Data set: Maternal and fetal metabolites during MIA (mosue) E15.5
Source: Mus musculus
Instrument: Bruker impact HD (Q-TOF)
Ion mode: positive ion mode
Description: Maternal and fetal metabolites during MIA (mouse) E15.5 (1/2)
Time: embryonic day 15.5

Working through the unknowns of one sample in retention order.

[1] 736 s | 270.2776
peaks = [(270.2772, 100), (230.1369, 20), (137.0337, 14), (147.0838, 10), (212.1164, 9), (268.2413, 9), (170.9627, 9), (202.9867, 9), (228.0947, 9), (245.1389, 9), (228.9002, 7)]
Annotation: Tentative composition C17H36NO+. This scan alone may not settle the call.

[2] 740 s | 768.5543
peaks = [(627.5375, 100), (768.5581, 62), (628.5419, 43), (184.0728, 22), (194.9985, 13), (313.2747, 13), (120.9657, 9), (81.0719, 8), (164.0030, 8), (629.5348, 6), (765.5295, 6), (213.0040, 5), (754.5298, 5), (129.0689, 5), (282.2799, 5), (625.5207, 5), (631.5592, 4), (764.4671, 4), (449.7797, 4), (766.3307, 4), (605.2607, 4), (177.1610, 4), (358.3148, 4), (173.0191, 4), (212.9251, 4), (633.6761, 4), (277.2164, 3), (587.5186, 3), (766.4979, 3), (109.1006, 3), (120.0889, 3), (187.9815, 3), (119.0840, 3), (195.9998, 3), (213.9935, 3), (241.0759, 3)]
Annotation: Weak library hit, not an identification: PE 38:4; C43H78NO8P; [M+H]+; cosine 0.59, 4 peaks. No formula scored well. Fragments with one fitting formula: 129.0689 C10H9+.

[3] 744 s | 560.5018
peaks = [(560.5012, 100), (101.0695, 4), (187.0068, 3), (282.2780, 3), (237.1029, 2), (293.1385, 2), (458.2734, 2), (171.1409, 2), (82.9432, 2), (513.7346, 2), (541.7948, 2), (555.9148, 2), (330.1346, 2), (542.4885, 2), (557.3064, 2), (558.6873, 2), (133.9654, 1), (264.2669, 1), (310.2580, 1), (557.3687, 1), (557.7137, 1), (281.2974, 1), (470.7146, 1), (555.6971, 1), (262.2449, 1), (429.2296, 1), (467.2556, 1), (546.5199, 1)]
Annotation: The ion is C34H67NNaO3+. This ion alone may not settle the call.

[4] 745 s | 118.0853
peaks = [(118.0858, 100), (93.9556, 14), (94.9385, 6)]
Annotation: Tentative composition C5H12NO2+. This scan alone may not settle the call.

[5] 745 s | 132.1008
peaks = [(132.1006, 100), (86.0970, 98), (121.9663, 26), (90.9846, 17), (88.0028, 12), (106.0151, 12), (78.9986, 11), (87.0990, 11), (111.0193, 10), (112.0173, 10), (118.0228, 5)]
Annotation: Tentative composition C6H14NO2+. This scan alone may not settle the call.

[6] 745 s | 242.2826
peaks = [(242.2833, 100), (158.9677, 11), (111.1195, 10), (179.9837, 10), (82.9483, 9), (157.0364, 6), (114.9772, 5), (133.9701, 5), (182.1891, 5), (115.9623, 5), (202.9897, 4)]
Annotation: Tentative composition C16H36N+. This scan alone may not settle the call.

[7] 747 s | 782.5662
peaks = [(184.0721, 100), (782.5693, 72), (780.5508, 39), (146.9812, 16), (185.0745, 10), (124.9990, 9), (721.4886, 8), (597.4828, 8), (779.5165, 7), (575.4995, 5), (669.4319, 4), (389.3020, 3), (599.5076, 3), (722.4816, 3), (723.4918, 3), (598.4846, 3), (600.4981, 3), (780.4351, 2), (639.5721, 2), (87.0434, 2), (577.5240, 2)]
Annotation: Tentative composition C44H81NO8P+. Class: Glycerophospholipids.
Peak assignments: 782.5693 C44H81NO8P+ (precursor); 575.4995 C37H67O4+; 184.0721 C5H15NO4P+; 124.9990 C2H6O4P+

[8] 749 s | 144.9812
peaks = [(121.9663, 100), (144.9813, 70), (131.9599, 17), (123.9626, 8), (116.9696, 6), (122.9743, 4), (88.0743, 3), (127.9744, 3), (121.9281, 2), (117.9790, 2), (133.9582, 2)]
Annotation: Likely inorganic or metal-containing ion.

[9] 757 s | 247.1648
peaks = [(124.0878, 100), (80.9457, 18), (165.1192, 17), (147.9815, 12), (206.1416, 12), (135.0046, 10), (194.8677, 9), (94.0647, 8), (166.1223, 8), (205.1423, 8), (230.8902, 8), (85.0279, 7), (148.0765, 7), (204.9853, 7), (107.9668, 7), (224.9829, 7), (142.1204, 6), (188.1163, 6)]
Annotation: Tentative composition C12H19N6+. This scan alone may not settle the call.

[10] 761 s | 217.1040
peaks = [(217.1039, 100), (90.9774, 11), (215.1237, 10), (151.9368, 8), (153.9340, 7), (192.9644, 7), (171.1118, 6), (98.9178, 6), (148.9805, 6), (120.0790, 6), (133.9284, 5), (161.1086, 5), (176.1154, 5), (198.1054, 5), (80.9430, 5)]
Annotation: Likely inorganic or metal-containing ion. This scan alone may not settle the call.

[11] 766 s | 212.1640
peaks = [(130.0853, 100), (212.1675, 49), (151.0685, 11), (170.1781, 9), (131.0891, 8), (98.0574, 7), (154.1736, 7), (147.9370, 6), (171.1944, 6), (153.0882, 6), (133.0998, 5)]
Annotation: C12H22NO2+; most likely C12H21NO2 as [M+H]+. No structure assigned. This scan alone may not settle the call.
Candidates for C12H21NO2 [M+H]+, with the chance of each: 1-(cyclohexylamino)cyclopentane-1-carboxylic acid, O=C(O)C1(NC2CCCCC2)CCCC1 0.45; cyclohexyl piperidine-2-carboxylate, O=C(OC1CCCCC1)C1CCCCN1 0.04; other 0.51
Peak assignments: 133.0998 C10H13+; 130.0853 C6H12NO2+

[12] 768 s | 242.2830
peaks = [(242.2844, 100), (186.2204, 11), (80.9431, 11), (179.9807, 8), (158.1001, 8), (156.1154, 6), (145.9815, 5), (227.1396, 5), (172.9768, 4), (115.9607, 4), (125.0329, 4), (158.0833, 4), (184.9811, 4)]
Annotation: Tentative composition C16H36N+.

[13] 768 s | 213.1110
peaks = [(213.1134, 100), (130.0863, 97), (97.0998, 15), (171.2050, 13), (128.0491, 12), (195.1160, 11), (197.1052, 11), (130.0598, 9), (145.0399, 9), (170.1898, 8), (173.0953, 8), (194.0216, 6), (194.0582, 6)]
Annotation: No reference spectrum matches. No formula scored well. Fragments with one fitting formula: 97.0998 C7H13+.

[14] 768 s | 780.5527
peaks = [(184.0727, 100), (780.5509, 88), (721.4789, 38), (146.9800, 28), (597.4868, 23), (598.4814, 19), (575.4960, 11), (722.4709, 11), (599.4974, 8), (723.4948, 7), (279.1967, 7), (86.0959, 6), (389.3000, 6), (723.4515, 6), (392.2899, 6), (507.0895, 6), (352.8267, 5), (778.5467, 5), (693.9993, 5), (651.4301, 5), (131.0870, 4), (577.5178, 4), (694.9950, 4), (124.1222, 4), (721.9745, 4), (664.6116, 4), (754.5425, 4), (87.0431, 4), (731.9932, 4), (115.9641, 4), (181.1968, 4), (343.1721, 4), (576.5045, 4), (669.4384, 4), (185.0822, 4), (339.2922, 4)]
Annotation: Tentative composition C42H80NNaO8P+. Class: Glycerophospholipids.
Peak assignments: 780.5509 C42H80NNaO8P+ (precursor); 722.4709 C38H70NNaO8P+; 651.4301 C35H65NaO7P+; 597.4868 C39H65O4+; 577.5178 C37H69O4+; 575.4960 C35H68NaO4+; 389.3000 C23H42NaO3+; 146.9800 C2H5NaO4P+; 86.0959 C5H12N+

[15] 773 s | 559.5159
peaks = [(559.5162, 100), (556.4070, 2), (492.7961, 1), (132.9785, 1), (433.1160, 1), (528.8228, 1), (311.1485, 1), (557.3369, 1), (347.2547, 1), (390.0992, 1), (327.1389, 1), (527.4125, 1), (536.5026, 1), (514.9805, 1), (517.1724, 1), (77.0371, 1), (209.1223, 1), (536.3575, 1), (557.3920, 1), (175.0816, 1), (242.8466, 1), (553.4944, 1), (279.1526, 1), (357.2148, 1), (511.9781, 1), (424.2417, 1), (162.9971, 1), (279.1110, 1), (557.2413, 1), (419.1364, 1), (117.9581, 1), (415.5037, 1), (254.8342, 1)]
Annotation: The ion is C34H68N2NaO2+. This ion alone may not settle the call.

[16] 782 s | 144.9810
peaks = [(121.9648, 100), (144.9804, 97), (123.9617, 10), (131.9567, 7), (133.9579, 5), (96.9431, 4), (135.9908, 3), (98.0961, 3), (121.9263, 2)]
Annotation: Likely inorganic or metal-containing ion.
